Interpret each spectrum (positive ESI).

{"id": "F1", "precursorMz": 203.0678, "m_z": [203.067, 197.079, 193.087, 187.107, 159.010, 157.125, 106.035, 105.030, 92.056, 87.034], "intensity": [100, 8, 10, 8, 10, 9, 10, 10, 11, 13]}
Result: Ion formula C10H12NaO3+; adduct and structure open. Another ion of the same compound would help confirm this. Eluted at 206 s.

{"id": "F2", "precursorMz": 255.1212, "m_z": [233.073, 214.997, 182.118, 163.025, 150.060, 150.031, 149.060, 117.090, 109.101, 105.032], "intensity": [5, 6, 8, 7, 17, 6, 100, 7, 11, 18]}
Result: [M+H]+ of C13H18O5, probably 2-[2-(2-hydroxyethoxy)ethoxy]ethyl benzoate, O=C(OCCOCCOCCO)c1ccccc1. Class: Benzene and substituted derivatives. A better scan would help confirm this. Eluted at 206 s.
Chance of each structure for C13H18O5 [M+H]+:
  2-[2-(2-hydroxyethoxy)ethoxy]ethyl benzoate, O=C(OCCOCCOCCO)c1ccccc1 (0.72)
  none of these (0.28)
Annotated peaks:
  m/z 149.060 C9H9O2+
  m/z 117.090 C6H13O2+
  m/z 109.101 C8H13+
  m/z 105.032 C7H5O+ benzoyl

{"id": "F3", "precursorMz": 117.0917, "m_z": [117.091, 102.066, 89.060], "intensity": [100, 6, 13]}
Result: Likely formula C6H12O2 ([M+H]+, ion C6H13O2+). A better scan would help confirm this. Eluted at 207 s.
Chance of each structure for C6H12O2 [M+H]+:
  Ethyl isobutyrate, CCOC(=O)C(C)C (0.15)
  ethyl butanoate, CCCC(=O)OCC (0.07)
  none of these (0.78)
Annotated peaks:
  m/z 117.091 precursor
  m/z 89.060 C4H9O2+ loss of C2H4

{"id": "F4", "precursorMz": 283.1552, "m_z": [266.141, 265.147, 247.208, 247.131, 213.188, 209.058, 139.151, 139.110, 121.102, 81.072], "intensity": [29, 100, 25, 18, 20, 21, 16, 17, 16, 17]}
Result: Tentative formulas, best first: C16H19N4O+ (score 0.13, explains 35%). Losses from the precursor: H2O to 265.147, C6H10O5 to 121.102. By mass alone: 121.102 C9H13+. Eluted at 209 s.

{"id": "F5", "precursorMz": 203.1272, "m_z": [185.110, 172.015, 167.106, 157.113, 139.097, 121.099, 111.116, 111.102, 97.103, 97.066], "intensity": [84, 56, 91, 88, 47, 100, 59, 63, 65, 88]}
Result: Losses from the precursor: 2 H2O to 167.106. By mass alone: 111.116 C8H15+, 97.103 C7H13+. Eluted at 210 s.

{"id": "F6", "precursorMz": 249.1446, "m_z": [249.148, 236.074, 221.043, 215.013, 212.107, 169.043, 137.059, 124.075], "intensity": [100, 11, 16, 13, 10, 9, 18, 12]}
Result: Tentative composition C13H22NaO3+. Another ion of the same compound would help confirm this. Eluted at 210 s.

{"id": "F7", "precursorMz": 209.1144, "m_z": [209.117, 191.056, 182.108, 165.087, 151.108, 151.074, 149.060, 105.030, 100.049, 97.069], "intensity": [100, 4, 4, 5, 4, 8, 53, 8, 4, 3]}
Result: Tentative composition C12H17O3+. A better scan would help confirm this. Eluted at 213 s.
Chance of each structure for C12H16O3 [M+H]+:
  2-propan-2-yloxyethyl benzoate, CC(C)OCCOC(=O)c1ccccc1 (0.10)
  none of these (0.90)
Annotated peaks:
  m/z 209.117 precursor
  m/z 151.074 C9H11O2+ loss of C3H6O
  m/z 149.060 C9H9O2+ loss of C3H8O

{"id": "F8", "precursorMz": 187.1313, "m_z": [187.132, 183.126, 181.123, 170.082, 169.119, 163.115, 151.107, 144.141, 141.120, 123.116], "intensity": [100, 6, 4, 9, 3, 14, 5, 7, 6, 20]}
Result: Tentative composition C10H19O3+. Eluted at 213 s.

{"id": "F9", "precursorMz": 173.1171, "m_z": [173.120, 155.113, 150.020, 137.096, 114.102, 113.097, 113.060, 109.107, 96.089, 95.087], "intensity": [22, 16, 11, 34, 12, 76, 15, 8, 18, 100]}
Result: Likely formula C9H16O3 ([M+H]+, ion C9H17O3+). A better scan would help confirm this. Eluted at 214 s.
Annotated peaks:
  m/z 137.096 C9H13O+ loss of 2 H2O
  m/z 113.097 C7H13O+ loss of C2H4O2
  m/z 113.060 C6H9O2+ loss of C3H8O
  m/z 95.087 C7H11+ loss of C2H6O3

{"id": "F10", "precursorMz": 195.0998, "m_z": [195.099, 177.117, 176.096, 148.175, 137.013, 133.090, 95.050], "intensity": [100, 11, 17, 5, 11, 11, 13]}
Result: Tentative composition C11H15O3+. A better scan would help confirm this. Eluted at 214 s.

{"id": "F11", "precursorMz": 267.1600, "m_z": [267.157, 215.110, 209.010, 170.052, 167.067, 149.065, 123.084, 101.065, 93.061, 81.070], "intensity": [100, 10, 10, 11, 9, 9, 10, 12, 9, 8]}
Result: Tentative composition C15H23O4+. A better scan would help confirm this. Eluted at 214 s.

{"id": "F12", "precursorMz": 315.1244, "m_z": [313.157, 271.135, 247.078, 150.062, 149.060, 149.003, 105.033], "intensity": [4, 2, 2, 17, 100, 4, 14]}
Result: [M+H]+ of C18H18O5, probably Diethylene glycol dibenzoate, O=C(OCCOCCOC(=O)c1ccccc1)c1ccccc1. Eluted at 222 s.
Chance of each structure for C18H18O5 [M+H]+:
  Diethylene glycol dibenzoate, O=C(OCCOCCOC(=O)c1ccccc1)c1ccccc1 (0.87)
  none of these (0.13)
Annotated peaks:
  m/z 149.060 C9H9O2+
  m/z 105.033 C7H5O+ benzoyl

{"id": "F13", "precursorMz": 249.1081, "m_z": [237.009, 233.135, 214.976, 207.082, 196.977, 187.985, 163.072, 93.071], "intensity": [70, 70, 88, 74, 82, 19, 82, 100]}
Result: Ion formula C12H18NaO4+; adduct and structure open. Another ion of the same compound would help confirm this. Eluted at 223 s.

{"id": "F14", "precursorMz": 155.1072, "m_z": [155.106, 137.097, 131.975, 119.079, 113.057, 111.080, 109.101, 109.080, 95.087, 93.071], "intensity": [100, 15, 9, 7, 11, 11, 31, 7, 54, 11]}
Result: Likely formula C9H14O2 ([M+H]+, ion C9H15O2+). Eluted at 224 s.
Chance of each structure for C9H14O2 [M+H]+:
  (2-Hydroxymethyl-cyclohexyl)-acetic acid lactone, O=C1CC2CCCCC2CO1 (0.04)
  Boschnialactone, CC1CCC2CC(=O)OCC12 (0.04)
  5-pentyl-3H-furan-2-one, CCCCCC1=CCC(=O)O1 (0.03)
  none of these (0.89)
Annotated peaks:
  m/z 155.106 precursor
  m/z 137.097 C9H13O+ loss of H2O
  m/z 111.080 C7H11O+ loss of C2H4O
  m/z 109.101 C8H13+ loss of CH2O2
  m/z 95.087 C7H11+ loss of C2H4O2
  m/z 93.071 C7H9+ loss of C2H6O2

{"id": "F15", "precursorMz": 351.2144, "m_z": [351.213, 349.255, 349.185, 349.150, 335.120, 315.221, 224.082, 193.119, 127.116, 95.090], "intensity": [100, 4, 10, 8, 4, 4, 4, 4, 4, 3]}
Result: Tentative composition C18H32NaO5+. A better scan would help confirm this. Eluted at 231 s.

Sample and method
Source given for the study: environmental samples
MS platform: maXis
Study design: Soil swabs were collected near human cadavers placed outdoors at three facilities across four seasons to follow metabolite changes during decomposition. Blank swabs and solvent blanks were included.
Material: soil swab near human cadaver
Treatment: cadaver decomposition
Setting: semi-arid steppe facility
Method: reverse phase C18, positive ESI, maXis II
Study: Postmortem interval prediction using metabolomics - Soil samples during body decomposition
